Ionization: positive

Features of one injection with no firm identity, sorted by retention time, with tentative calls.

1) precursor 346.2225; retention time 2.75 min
(198.0588 999)
(149.0710 806)
(265.1434 642) C15H21O4+
(209.1175 576)
(86.0965 562) C5H12N+
(168.1021 328) C9H14NO2+
(293.1745 245) C17H25O4+
(183.1016 244) C10H15O3+
(99.0441 242) C5H7O2+
(125.0600 237) C7H9O2+
(101.0597 236) C5H9O2+
(313.1418 229)
(72.0810 207) C4H10N+
(138.0917 202) C8H12NO+
(283.1535 199) C15H23O5+
(295.1900 199)
(109.0649 196) C7H9O+
(166.0863 194) C9H12NO2+
(204.0631 176)
(152.0708 171) C8H10NO2+
(186.1684 170)
(121.1013 168) C9H13+
ID: Best ion formula, uncertain: C17H32NO6+. This scan alone may not settle the call.

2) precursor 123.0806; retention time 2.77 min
(123.0806 999) precursor
(79.0180 447) C5H3O+
(95.0855 285) C7H11+
(82.0652 233)
(67.0545 215) C5H7+
(88.0232 209)
(81.0700 155) C6H9+
(70.0128 136)
(100.0243 100)
(93.0699 97) C7H9+
(56.9652 94)
(95.0491 82) C6H7O+
(79.0544 62) C6H7+
(96.0445 48)
(55.0547 41) C4H7+
(105.0699 35) C8H9+
(81.0144 31)
(96.0889 29)
(83.0604 27)
(80.0496 22)
(84.0445 20)
(90.0196 20)
ID: C8H11O+; most likely C8H10O as [M+H]+. No structure assigned.

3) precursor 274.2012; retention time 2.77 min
(99.0441 999) C5H7O2+
(125.0963 794) C8H13O+
(239.1276 420)
(107.0857 408) C8H11+
(181.0860 380)
(143.1068 361) C8H15O2+
(241.1432 320)
(141.0914 243) C8H13O2+
(274.2017 240) precursor
(199.0972 230)
(95.0492 230) C6H7O+
(120.0809 229)
(221.1166 213)
(109.1011 188) C8H13+
(71.0494 180) C4H7O+
(111.0805 180) C7H11O+
(86.0965 166)
(153.0912 159)
(70.0655 157)
(183.1020 156)
(128.1072 155)
(211.1333 151) C12H19O3+
ID: Best ion formula, uncertain: C14H28NO4+.

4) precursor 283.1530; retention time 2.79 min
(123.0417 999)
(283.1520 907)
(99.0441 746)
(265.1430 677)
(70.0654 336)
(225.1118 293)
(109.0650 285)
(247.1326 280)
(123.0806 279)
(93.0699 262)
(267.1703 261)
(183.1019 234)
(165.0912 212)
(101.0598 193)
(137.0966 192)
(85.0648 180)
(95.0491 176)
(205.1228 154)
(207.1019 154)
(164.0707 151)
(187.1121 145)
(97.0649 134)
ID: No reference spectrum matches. No confident formula. Losses from the precursor: H2O to 265.1430, 2 H2O to 247.1326. By mass alone: 137.0966 C9H13O+, 123.0806 C8H11O+, 109.0650 C7H9O+, 101.0598 C5H9O2+, 99.0441 C5H7O2+, 97.0649 C6H9O+, 95.0491 C6H7O+, 93.0699 C7H9+, 85.0648 C5H9O+, 70.0654 C4H8N+. Commonly read as 70.0654 (proline immonium), though other structures fit.

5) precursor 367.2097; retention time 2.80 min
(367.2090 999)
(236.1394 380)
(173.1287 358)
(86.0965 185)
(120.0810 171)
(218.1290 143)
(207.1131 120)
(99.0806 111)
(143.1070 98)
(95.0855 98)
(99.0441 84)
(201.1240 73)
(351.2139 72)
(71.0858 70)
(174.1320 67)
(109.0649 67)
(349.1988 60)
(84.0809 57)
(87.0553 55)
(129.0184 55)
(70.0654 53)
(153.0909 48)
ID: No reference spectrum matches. Ranked ion formulas (unconfirmed): C16H27N6O4+, score 0.53. The first would be C16H26N6O4 as [M+H]+. If C16H27N6O4+: fragment formulas: 349.1988 C16H25N6O3+, 236.1394 C12H18N3O2+, 218.1290 C12H16N3O+, 207.1131 C11H15N2O2+, 201.1240 C9H17N2O3+, 173.1287 C8H17N2O2+, 153.0909 C9H13O2+, 143.1070 C8H15O2+, 129.0184 C5H5O4+, 120.0810 C8H10N+, 109.0649 C7H9O+, 99.0806 C6H11O+, 99.0441 C5H7O2+, 95.0855 C7H11+, 87.0553 C3H7N2O+, 86.0965 C5H12N+, 84.0809 C5H10N+, 71.0858 C5H11+, 70.0654 C4H8N+. Losses from the precursor: H2O to 349.1988.

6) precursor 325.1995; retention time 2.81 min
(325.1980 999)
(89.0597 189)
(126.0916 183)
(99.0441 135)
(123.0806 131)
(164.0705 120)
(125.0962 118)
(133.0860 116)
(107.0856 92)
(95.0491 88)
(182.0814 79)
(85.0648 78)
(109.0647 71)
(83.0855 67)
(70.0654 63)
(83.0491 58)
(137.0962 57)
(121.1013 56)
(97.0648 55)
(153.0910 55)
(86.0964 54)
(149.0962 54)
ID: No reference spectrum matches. No confident formula. By mass alone: 149.0962 C10H13O+, 137.0962 C9H13O+, 133.0860 C6H13O3+, 126.0916 C7H12NO+, 125.0962 C8H13O+, 123.0806 C8H11O+, 121.1013 C9H13+, 109.0647 C7H9O+, 107.0856 C8H11+, 99.0441 C5H7O2+, 97.0648 C6H9O+, 95.0491 C6H7O+, 89.0597 C4H9O2+, 86.0964 C5H12N+, 85.0648 C5H9O+, 83.0855 C6H11+, 83.0491 C5H7O+, 70.0654 C4H8N+. Commonly read as 133.0860 (polyethylene glycol unit), 89.0597 (polyethylene glycol unit), 86.0964 (leucine or isoleucine immonium), though other structures fit.

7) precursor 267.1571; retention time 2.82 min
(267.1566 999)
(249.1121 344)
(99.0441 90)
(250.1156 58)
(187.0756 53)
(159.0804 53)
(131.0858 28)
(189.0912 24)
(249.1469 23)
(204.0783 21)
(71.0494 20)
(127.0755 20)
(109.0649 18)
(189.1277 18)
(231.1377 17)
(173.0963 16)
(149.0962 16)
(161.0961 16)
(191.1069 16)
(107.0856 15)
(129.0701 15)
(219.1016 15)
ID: Best ion formula, uncertain: C13H24NaO4+. This scan alone may not settle the call.

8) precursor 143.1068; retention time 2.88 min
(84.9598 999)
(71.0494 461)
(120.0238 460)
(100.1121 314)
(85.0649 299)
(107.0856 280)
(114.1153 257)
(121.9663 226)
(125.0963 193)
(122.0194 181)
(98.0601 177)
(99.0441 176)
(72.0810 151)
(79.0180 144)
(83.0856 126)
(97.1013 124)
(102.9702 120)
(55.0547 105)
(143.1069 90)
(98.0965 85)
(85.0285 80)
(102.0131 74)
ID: Best ion formula, uncertain: C8H15O2+. Some main peaks are unassigned, so the spectrum may be mixed.

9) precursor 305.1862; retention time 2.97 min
(180.1021 999) C10H14NO2+
(181.1055 129)
(126.0916 76) C7H12NO+
(83.0856 44) C6H11+
(138.0917 39)
(251.1644 38)
(55.0547 35)
(99.0440 25)
(125.0963 24)
(263.1025 23)
(173.1073 23)
(133.1014 22)
(120.0809 22)
(93.0699 21)
(233.1532 21)
ID: Best ion formula, uncertain: C17H25N2O3+. This scan alone may not settle the call.

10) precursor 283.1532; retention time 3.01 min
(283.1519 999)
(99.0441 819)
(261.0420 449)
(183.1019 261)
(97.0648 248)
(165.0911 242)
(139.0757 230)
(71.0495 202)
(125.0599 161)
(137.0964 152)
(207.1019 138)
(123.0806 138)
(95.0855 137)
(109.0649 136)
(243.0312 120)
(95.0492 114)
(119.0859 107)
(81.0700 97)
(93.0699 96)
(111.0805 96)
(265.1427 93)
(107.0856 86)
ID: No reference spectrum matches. No confident formula. Losses from the precursor: H2O to 265.1427, C6H10O4 to 137.0964. By mass alone: 139.0757 C8H11O2+, 137.0964 C9H13O+, 125.0599 C7H9O2+, 123.0806 C8H11O+, 119.0859 C9H11+, 111.0805 C7H11O+, 109.0649 C7H9O+, 107.0856 C8H11+, 99.0441 C5H7O2+, 97.0648 C6H9O+, 95.0855 C7H11+, 95.0492 C6H7O+, 93.0699 C7H9+, 81.0700 C6H9+, 71.0495 C4H7O+.

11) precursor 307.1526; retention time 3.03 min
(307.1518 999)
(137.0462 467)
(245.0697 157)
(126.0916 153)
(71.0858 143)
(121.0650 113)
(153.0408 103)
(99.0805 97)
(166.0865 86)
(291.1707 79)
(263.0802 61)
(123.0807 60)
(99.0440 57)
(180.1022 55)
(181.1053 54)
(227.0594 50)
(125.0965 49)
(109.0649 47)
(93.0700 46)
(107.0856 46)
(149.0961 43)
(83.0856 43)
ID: Best ion formula, uncertain: C15H24NaO5+.

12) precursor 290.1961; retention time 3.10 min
(170.1177 999) C9H16NO2+
(178.0865 473)
(123.0806 130) C8H11O+
(109.1013 105) C8H13+
(95.0855 101) C7H11+
(99.0441 98) C5H7O2+
(85.0649 96) C5H9O+
(107.0855 93) C8H11+
(109.0650 92) C7H9O+
(152.1070 83) C9H14NO+
(81.0700 81) C6H9+
(163.1117 80) C11H15O+
(135.0806 77) C9H11O+
(97.0648 74) C6H9O+
(125.0964 71) C8H13O+
(139.0755 70) C8H11O2+
(137.0964 69) C9H13O+
(86.0965 68)
(166.0863 67)
(93.0700 66) C7H9+
(127.0756 66) C7H11O2+
(127.1118 63) C8H15O+
ID: Best ion formula, uncertain: C14H28NO5+.

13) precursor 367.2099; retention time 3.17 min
(367.2091 999) precursor
(251.1253 241) C12H20NaO4+
(309.1671 80) C15H26NaO5+
(349.1986 80) C18H30NaO5+
(99.0440 58) C5H7O2+
(252.1289 44)
(95.0492 43) C6H7O+
(291.1570 42) C15H24NaO4+
(331.1908 40)
(111.0806 35) C7H11O+
(135.0807 32) C9H11O+
(165.0914 29) C10H13O2+
(168.1020 29)
(107.0856 28) C8H11+
(109.0650 28) C7H9O+
(167.1069 27) C10H15O2+
(153.0913 27) C9H13O2+
(293.1358 27) C14H22NaO5+
(93.0699 26) C7H9+
(95.0857 24) C7H11+
(84.0809 24)
(127.0756 24) C7H11O2+
ID: C18H32NaO6+; most likely C18H32O6 as [M+Na]+. No structure assigned. Another ion of the same compound would help confirm this.

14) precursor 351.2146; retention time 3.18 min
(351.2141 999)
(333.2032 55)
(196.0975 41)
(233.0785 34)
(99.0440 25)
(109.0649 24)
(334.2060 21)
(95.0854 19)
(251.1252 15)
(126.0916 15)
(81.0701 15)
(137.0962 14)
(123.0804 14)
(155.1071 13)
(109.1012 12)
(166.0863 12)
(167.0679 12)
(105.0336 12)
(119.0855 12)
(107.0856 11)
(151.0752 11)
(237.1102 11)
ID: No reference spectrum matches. No confident formula. Losses from the precursor: H2O to 333.2032. By mass alone: 155.1071 C9H15O2+, 137.0962 C9H13O+, 126.0916 C7H12NO+, 123.0804 C8H11O+, 119.0855 C9H11+, 109.1012 C8H13+, 109.0649 C7H9O+, 107.0856 C8H11+, 99.0440 C5H7O2+, 95.0854 C7H11+, 81.0701 C6H9+.

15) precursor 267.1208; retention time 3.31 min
(267.1205 999) precursor
(149.0962 129) C10H13O+
(207.1017 118) C12H15O3+
(99.0441 112) C5H7O2+
(231.1379 106)
(191.1068 102) C12H15O2+
(123.0806 102) C8H11O+
(121.1013 96) C9H13+
(165.0547 95) C9H9O3+
(109.1012 91) C8H13+
(81.0700 90) C6H9+
(107.0855 89) C8H11+
(249.1483 85)
(119.0857 75) C9H11+
(105.0700 74) C8H9+
(95.0855 71) C7H11+
(163.1118 71) C11H15O+
(71.0495 70) C4H7O+
(189.1278 69)
(173.0961 66) C12H13O+
(207.1383 65)
(209.1172 62) C12H17O3+
ID: C12H20NaO5+; most likely C12H20O5 as [M+Na]+. No structure assigned. This scan alone may not settle the call.

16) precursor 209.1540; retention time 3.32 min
(149.0598 999)
(105.0336 535) C7H5O+
(99.0441 353) C5H7O2+
(109.1013 301) C8H13+
(99.0805 290) C6H11O+
(153.0911 275) C9H13O2+
(133.1014 173) C10H13+
(93.0699 168) C7H9+
(71.0494 108) C4H7O+
(127.0756 99) C7H11O2+
(109.0649 99) C7H9O+
(83.0493 97) C5H7O+
(111.0805 90) C7H11O+
(151.1119 84) C10H15O+
(173.1327 71) C13H17+
(107.0856 66) C8H11+
(81.0700 64) C6H9+
(135.0807 56) C9H11O+
(191.1069 52)
(145.1014 48) C11H13+
(105.0699 46) C8H9+
(95.0491 45) C6H7O+
ID: C13H21O2+; most likely C13H20O2 as [M+H]+. No structure assigned.

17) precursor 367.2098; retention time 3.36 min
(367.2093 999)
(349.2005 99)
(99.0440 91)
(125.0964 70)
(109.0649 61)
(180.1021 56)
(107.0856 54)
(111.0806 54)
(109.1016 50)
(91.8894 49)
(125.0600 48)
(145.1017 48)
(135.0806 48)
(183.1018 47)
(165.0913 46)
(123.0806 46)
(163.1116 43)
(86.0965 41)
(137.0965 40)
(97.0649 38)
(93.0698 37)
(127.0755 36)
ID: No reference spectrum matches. No confident formula. Losses from the precursor: H2O to 349.2005. By mass alone: 163.1116 C11H15O+, 145.1017 C11H13+, 137.0965 C9H13O+, 135.0806 C9H11O+, 127.0755 C7H11O2+, 125.0964 C8H13O+, 125.0600 C7H9O2+, 123.0806 C8H11O+, 111.0806 C7H11O+, 109.1016 C8H13+, 109.0649 C7H9O+, 107.0856 C8H11+, 99.0440 C5H7O2+, 97.0649 C6H9O+, 93.0698 C7H9+, 86.0965 C5H12N+. Commonly read as 86.0965 (leucine or isoleucine immonium), though other structures fit.

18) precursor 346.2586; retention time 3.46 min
(313.1646 999)
(311.2216 820) C18H31O4+
(125.0963 700) C8H13O+
(189.1126 580) C9H17O4+
(275.2008 539) C18H27O2+
(295.1539 519)
(123.0806 494) C8H11O+
(155.1068 487) C9H15O2+
(125.0600 476) C7H9O2+
(97.0648 464) C6H9O+
(293.2109 427) C18H29O3+
(97.1012 417) C7H13+
(189.1275 415) C13H17O+
(211.1697 395) C13H23O2+
(171.1019 369) C9H15O3+
(95.0856 344) C7H11+
(127.1120 342) C8H15O+
(153.0911 291) C9H13O2+
(311.1852 279)
(107.0856 266) C8H11+
(81.0699 264) C6H9+
(225.1125 260)
ID: C18H36NO5+; most likely C18H32O5 as [M+NH4]+. No structure assigned.

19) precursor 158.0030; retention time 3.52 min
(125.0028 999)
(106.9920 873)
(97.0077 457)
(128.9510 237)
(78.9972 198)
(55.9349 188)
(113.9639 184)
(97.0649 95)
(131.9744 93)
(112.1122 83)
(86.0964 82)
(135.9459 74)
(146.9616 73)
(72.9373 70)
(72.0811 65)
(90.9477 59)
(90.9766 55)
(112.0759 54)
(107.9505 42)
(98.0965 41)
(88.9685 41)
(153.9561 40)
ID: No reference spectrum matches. No confident formula.

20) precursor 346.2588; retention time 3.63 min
(125.0963 999) C8H13O+
(311.2215 816) C18H31O4+
(293.2109 779) C18H29O3+
(275.2004 434) C18H27O2+
(127.1120 402) C8H15O+
(155.1067 378) C9H15O2+
(123.0807 282) C8H11O+
(211.1695 239) C13H23O2+
(193.1592 238)
(109.1012 222) C8H13+
(107.0857 217) C8H11+
(99.0442 211) C5H7O2+
(93.0699 208) C7H9+
(99.0805 199) C6H11O+
(153.0911 198) C9H13O2+
(217.0812 194)
(95.0856 183) C7H11+
(189.1277 181) C13H17O+
(165.1277 176) C11H17O+
(151.1120 164) C10H15O+
(141.0911 162) C8H13O2+
(283.1070 161)
ID: C18H36NO5+; most likely C18H32O5 as [M+NH4]+. No structure assigned.

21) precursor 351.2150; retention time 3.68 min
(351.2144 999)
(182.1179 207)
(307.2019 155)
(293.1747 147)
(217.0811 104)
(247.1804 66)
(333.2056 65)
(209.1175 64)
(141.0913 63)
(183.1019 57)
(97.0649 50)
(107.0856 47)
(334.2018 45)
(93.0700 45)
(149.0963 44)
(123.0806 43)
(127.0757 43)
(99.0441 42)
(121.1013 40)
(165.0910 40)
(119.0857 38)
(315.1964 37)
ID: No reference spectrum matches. No confident formula. Losses from the precursor: H2O to 333.2056. By mass alone: 149.0963 C10H13O+, 141.0913 C8H13O2+, 127.0757 C7H11O2+, 123.0806 C8H11O+, 121.1013 C9H13+, 119.0857 C9H11+, 107.0856 C8H11+, 99.0441 C5H7O2+, 97.0649 C6H9O+, 93.0700 C7H9+.

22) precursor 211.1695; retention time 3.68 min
(149.0598 999)
(135.1171 964) C10H15+
(99.0441 837) C5H7O2+
(105.0336 585)
(175.1483 471) C13H19+
(133.1014 416) C10H13+
(119.0857 277)
(107.0856 257) C8H11+
(71.0494 239) C4H7O+
(95.0855 231) C7H11+
(93.0699 210) C7H9+
(141.0913 167) C8H13O2+
(81.0700 158) C6H9+
(125.0963 142) C8H13O+
(136.1204 130)
(150.0632 114)
(147.1171 111) C11H15+
(83.0856 107) C6H11+
(105.0699 93) C8H9+
(176.1517 90)
(193.1590 86) C13H21O+
(151.1118 84) C10H15O+
ID: C13H23O2+; most likely C13H22O2 as [M+H]+. No structure assigned.
